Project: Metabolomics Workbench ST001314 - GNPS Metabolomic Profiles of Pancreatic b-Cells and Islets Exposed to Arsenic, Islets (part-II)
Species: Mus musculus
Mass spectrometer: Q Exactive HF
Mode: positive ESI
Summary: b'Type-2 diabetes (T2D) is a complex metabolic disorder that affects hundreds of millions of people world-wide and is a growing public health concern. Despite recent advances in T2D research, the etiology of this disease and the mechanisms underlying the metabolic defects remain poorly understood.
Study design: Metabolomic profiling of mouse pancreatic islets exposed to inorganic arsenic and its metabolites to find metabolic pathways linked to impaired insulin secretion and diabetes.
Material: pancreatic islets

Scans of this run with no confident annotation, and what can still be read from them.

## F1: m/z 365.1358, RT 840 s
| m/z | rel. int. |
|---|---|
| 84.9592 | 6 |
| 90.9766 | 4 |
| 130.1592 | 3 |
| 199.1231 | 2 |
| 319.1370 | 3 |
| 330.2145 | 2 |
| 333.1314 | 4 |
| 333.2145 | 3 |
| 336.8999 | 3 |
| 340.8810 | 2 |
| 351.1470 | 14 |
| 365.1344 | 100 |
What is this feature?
The ion is C20H22NaO5+. This ion alone may not settle the call.

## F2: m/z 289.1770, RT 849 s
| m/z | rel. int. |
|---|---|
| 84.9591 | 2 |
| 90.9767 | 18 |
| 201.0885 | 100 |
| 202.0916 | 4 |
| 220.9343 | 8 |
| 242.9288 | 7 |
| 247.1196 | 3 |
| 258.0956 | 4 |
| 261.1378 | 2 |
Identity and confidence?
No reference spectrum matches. No formula scored well.

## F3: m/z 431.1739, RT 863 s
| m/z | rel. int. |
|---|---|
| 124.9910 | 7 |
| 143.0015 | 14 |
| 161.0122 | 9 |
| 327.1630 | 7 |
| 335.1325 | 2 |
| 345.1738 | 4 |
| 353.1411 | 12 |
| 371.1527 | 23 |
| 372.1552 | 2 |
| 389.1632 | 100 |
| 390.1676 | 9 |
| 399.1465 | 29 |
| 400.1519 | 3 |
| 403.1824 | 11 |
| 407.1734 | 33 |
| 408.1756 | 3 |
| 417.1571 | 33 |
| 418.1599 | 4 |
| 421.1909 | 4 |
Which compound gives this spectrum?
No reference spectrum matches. No formula scored well. Mass differences fit CH4O to 399.1465, C2H2O to 389.1632, C2H4O2 to 371.1527.
